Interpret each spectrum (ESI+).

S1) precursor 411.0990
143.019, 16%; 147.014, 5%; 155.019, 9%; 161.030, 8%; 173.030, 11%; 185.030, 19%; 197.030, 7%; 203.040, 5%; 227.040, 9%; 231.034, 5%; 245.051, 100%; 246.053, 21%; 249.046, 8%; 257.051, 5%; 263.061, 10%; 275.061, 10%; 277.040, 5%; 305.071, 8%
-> Candidate ion formulas, none certain: C12H19N4O12+ (score 0.14, explains 100%); C19H20N2NaO5S+ (score 0.09, explains 100%). Retention time: 0.3 min.

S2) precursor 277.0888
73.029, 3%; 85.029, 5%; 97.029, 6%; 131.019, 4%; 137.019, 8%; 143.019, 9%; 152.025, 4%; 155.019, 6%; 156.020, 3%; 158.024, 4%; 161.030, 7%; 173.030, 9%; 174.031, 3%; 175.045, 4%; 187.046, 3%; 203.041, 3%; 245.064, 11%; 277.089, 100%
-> Ion C9H18NaO8+, likely [M+Na]+ of C9H18O8; structure open. A better scan would help confirm this. Retention time: 0.3 min.
Fragment ions: 277.089 precursor | 245.064 C8H14NaO7+ (CH4O lost) | 187.046 C4H11O8+ (C5H7Na lost) | 173.030 C3H9O8+ | 155.019 C3H7O7+ | 143.019 C2H7O7+ | 97.029 C5H5O2+ | 85.029 C4H5O2+ | 73.029 C3H5O2+

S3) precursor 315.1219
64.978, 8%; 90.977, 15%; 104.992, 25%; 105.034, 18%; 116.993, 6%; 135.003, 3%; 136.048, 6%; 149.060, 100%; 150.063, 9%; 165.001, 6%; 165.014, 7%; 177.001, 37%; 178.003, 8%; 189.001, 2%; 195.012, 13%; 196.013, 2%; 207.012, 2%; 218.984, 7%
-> Likely Diethylene glycol dibenzoate, O=C(OCCOCCOC(=O)c1ccccc1)c1ccccc1 or a close isomer (C18H18O5, [M+H]+). Retention time: 0.2 min.
Fragment ions: 149.060 C9H9O2+ | 105.034 C7H5O+
Candidates for C18H18O5 [M+H]+, with the chance of each: Diethylene glycol dibenzoate, O=C(OCCOCCOC(=O)c1ccccc1)c1ccccc1 0.49 | not listed 0.51

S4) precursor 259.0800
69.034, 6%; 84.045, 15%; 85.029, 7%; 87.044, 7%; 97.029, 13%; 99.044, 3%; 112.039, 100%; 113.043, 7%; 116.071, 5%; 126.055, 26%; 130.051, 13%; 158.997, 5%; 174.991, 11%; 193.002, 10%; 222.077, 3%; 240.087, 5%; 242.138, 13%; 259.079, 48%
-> Precursor loses C6H10O5 to 97.029. Small ions: 130.051 C5H8NO3+, 116.071 C5H10NO2+, 112.039 C5H6NO2+, 87.044 C4H7O2+, 85.029 C4H5O2+, 84.045 C4H6NO+. Retention time: 0.3 min.

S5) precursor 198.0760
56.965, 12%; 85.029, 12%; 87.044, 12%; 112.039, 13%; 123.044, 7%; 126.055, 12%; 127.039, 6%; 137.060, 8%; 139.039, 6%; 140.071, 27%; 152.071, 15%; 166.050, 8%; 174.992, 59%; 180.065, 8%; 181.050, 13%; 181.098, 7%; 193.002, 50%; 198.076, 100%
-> The ion is C9H12NO4+. Retention time: 0.4 min.
Fragment ions: 198.076 precursor | 181.050 C9H9O4+ (NH3 lost) | 180.065 C9H10NO3+ (H2O lost) | 166.050 C8H8NO3+ (CH4O lost) | 152.071 C8H10NO2+ (CH2O2 lost) | 140.071 C7H10NO2+ (C2H2O2 lost) | 139.039 C7H7O3+ (C2H5NO lost) | 137.060 C8H9O2+ (CH3NO2 lost) | 127.039 C6H7O3+ (C3H5NO lost) | 126.055 C6H8NO2+ (C3H4O2 lost) | 123.044 C7H7O2+ (C2H5NO2 lost) | 112.039 C5H6NO2+ (C4H6O2 lost) | 87.044 C4H7O2+ | 85.029 C4H5O2+
Candidates for C9H11NO4 [M+H]+, with the chance of each: dopa, NC(Cc1ccc(O)c(O)c1)C(=O)O 0.07 | 2-amino-3-(2,4-dihydroxyphenyl)propanoic acid, NC(Cc1ccc(O)cc1O)C(=O)O 0.04 | O=C(O)CN=CC1=C(O)CCCC1=O 0.03 | not listed 0.86

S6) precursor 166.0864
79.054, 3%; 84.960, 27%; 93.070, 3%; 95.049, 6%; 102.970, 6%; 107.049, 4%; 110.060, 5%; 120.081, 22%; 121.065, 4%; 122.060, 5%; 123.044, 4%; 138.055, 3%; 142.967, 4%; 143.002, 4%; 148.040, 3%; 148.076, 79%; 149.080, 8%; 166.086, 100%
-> Ion C9H12NO2+, likely [M+H]+ of C9H11NO2; structure open. Retention time: 0.4 min.
Fragment ions: 166.086 precursor | 148.076 C9H10NO+ (H2O lost) | 123.044 C7H7O2+ (C2H5N lost) | 122.060 C7H8NO+ (C2H4O lost) | 121.065 C8H9O+ (CH3NO lost) | 120.081 C8H10N+ (CH2O2 lost) | 110.060 C6H8NO+ (C3H4O lost) | 107.049 C7H7O+ (C2H5NO lost) | 95.049 C6H7O+ (C3H5NO lost)

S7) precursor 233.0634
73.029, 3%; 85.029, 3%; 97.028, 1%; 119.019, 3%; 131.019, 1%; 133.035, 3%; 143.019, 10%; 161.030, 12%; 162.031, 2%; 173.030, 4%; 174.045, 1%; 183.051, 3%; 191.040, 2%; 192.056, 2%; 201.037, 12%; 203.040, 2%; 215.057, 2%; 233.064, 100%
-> Ion C7H14NaO7+, likely [M+Na]+ of C7H14O7; structure open. Retention time: 0.3 min.

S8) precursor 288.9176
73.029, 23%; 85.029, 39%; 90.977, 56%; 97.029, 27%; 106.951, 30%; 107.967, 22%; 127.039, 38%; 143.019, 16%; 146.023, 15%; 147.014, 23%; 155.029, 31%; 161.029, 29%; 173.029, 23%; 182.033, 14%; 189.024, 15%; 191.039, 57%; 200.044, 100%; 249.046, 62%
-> Likely inorganic or metal-containing ion. A better scan would help confirm this. Retention time: 0.2 min.

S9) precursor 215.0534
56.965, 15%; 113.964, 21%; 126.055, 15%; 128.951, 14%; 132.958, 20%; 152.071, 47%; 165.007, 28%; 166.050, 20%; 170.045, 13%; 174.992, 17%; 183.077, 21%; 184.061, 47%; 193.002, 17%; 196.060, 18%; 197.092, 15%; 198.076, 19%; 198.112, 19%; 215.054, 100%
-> Best ion formula, uncertain: C7H12NaO6+. Another ion of the same compound would help confirm this. Retention time: 0.3 min.

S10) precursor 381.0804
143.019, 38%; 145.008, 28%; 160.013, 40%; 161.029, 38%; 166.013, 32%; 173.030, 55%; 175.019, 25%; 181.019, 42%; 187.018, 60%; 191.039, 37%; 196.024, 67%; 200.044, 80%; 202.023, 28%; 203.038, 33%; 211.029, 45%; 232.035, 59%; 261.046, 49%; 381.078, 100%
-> Best ion formula, uncertain: C15H18NaO10+. A better scan would help confirm this. Retention time: 0.3 min.
Fragment ions: 381.078 precursor | 232.035 C10H9NaO5+• | 202.023 C9H7NaO4+• | 200.044 C10H9NaO3+• | 173.030 C3H9O8+ | 160.013 C7H5NaO3+• | 143.019 C2H7O7+

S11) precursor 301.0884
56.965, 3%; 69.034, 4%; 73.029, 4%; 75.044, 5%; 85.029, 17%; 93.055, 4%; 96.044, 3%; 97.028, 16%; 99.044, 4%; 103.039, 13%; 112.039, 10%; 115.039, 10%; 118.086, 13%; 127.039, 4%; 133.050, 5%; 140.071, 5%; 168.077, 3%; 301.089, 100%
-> The ion is C11H18NaO8+. A better scan would help confirm this. Retention time: 0.3 min.
Fragment ions: 301.089 precursor | 133.050 C5H9O4+ | 127.039 C6H7O3+ | 115.039 C5H7O3+ | 103.039 C4H7O3+ | 99.044 C5H7O2+ | 97.028 C5H5O2+ | 93.055 C3H9O3+ | 85.029 C4H5O2+ | 75.044 C3H7O2+ | 73.029 C3H5O2+ | 69.034 C4H5O+

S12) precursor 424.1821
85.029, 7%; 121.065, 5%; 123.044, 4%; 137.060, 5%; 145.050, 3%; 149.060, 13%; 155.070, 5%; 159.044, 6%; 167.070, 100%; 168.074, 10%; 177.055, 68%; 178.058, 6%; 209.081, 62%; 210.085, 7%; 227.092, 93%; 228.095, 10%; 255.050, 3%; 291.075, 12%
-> [M+NH4]+ of C17H26O11; a weak lead is COc1cc(C(O)C(CO)OC2OC(CO)C(O)C(O)C2O)cc(OC)c1O or something close to it. Retention time: 0.4 min.
Fragment ions: 291.075 C14H13NO6+• | 227.092 C11H15O5+ | 209.081 C11H13O4+ | 177.055 C10H9O3+ | 167.070 C9H11O3+ | 159.044 C10H7O2+ | 155.070 C8H11O3+ | 149.060 C9H9O2+ | 137.060 C8H9O2+ | 123.044 C7H7O2+ | 121.065 C8H9O+ | 85.029 C4H5O2+
Candidates for C17H26O11 [M+NH4]+, with the chance of each: COc1cc(C(O)C(O)CO)cc(OC)c1OC1OC(CO)C(O)C(O)C1O 0.15 | COc1cc(C(O)C(CO)OC2OC(CO)C(O)C(O)C2O)cc(OC)c1O 0.13 | COc1cc(C(OC2OC(CO)C(O)C(O)C2O)C(O)CO)cc(OC)c1O 0.12 | COc1cc(C(O)C(O)COC2OC(CO)C(O)C(O)C2O)cc(OC)c1O 0.03 | not listed 0.57

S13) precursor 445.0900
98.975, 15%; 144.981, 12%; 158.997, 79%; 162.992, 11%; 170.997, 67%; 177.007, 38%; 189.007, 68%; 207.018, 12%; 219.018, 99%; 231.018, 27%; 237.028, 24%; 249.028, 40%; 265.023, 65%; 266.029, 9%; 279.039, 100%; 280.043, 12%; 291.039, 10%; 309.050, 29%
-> Candidate ion formulas, none certain: C17H21N2O10S+ (score 0.09, explains 97%). Retention time: 0.3 min.

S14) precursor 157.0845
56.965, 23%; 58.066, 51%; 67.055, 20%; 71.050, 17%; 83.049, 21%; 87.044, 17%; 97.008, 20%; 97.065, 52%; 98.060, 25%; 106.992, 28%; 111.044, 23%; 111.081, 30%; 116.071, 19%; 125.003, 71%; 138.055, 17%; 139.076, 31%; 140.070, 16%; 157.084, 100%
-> Small ions: 116.071 C5H10NO2+, 87.044 C4H7O2+, 67.055 C5H7+. Retention time: 0.4 min.

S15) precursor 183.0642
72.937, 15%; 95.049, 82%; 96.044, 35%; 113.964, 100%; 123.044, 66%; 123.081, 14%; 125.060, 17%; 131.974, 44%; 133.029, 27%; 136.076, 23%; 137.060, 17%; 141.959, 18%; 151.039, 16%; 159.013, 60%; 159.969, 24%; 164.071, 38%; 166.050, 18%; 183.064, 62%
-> Best ion formula, uncertain: C7H12NaO4+. Another ion of the same compound would help confirm this. Much of the strong signal is not assigned to this ion. Retention time: 0.4 min.

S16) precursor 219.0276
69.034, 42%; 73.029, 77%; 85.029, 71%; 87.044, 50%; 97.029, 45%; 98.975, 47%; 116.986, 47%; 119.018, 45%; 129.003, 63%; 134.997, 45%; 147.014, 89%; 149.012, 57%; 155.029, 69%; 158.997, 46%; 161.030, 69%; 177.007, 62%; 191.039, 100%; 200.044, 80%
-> Best ion formula, uncertain: C6H12KO6+. A better scan would help confirm this. Much of the strong signal is not assigned to this ion. Retention time: 0.3 min.

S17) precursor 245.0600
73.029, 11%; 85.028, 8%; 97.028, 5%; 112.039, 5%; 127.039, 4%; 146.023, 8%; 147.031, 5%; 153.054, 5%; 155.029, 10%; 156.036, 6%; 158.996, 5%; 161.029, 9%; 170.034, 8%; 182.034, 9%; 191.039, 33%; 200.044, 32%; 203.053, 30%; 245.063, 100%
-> Small ions: 112.039 C5H6NO2+, 85.028 C4H5O2+, 73.029 C3H5O2+. Retention time: 0.3 min.

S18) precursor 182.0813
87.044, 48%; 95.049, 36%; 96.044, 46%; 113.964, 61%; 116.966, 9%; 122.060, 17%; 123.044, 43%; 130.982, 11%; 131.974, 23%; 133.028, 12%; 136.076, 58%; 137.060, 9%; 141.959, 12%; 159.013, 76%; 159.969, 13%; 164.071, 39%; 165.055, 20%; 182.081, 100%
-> Best ion formula, uncertain: C9H12NO3+. Retention time: 0.4 min.
Fragment ions: 182.081 precursor | 165.055 C9H9O3+ (NH3 lost) | 164.071 C9H10NO2+ (H2O lost) | 137.060 C8H9O2+ (CH3NO lost) | 136.076 C8H10NO+ (CH2O2 lost) | 133.028 C8H5O2+ (CH7NO lost) | 123.044 C7H7O2+ (C2H5NO lost) | 122.060 C7H8NO+ (C2H4O2 lost) | 96.044 C5H6NO+ (C4H6O2 lost) | 95.049 C6H7O+ (C3H5NO2 lost) | 87.044 C4H7O2+ (C5H5NO lost)

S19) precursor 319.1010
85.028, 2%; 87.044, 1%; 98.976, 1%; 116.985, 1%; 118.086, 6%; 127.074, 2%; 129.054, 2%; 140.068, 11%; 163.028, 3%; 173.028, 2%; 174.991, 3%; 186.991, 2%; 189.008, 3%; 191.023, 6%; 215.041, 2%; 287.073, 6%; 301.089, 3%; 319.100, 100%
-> Best ion formula, uncertain: C11H20NaO9+. A better scan would help confirm this. Retention time: 0.3 min.

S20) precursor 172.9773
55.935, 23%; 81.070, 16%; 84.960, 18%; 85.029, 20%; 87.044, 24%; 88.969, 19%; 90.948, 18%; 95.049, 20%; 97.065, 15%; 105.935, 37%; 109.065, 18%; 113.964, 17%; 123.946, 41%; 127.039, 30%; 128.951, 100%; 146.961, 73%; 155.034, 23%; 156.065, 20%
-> Reads as iron adduct ion (FeC4H7NO3+). Retention time: 0.4 min.

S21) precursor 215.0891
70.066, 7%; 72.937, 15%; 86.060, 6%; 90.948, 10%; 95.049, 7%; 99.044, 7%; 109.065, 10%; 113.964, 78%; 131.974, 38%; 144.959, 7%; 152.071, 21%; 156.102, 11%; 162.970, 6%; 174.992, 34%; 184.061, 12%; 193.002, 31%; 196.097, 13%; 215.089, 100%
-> Best ion formula, uncertain: C8H16NaO5+. Another ion of the same compound would help confirm this. Much of the strong signal is not assigned to this ion. Retention time: 0.4 min.

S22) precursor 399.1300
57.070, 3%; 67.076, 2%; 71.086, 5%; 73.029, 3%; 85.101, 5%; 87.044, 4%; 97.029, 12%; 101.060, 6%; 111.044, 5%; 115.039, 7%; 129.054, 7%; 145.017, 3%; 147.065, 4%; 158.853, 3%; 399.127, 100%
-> Best ion formula, uncertain: C16H24NaO10+. Retention time: 0.3 min.
Fragment ions: 399.127 precursor | 147.065 C6H11O4+ | 129.054 C6H9O3+ | 115.039 C5H7O3+ | 111.044 C6H7O2+ | 101.060 C5H9O2+ | 97.029 C5H5O2+ | 87.044 C4H7O2+ | 85.101 C6H13+ | 73.029 C3H5O2+ | 71.086 C5H11+ | 57.070 C4H9+

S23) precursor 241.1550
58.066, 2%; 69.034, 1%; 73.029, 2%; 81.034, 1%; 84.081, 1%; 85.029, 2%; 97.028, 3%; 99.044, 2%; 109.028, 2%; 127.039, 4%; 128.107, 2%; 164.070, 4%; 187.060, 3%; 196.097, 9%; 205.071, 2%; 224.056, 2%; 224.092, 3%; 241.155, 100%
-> Precursor loses C2H7N to 196.097. Small ions: 85.029 C4H5O2+, 84.081 C5H10N+, 73.029 C3H5O2+, 58.066 C3H8N+. Possible markers: 84.081 (lysine or pipecolate immonium). Retention time: 0.3 min.

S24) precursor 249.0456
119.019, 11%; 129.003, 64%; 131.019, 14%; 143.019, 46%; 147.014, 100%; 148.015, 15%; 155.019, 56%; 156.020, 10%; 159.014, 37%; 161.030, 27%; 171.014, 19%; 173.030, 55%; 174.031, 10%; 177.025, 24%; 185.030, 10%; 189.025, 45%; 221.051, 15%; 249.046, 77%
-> Precursor loses CO to 221.051, C2H4O2 to 189.025, CH2O2 + H2O to 185.030. Candidate ion formulas, none certain: C6H9N4O7+ (score 0.13, explains 87%). Retention time: 0.3 min.

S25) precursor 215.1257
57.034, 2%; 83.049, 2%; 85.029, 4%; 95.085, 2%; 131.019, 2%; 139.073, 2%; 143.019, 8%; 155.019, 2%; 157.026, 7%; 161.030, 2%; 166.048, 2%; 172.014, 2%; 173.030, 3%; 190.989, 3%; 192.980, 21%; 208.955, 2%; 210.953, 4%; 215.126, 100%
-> Small ions: 95.085 C7H11+. Retention time: 0.2 min.

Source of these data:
Organism or sample type: Homo sapiens
Mass spectrometer: Q Exactive
Extract: ethanol-water (9:1)
Material: arm skin swab
Time: day 2
Method: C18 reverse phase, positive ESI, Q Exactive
Tags: SEED, untargeted metabolomics, fecal
Accession: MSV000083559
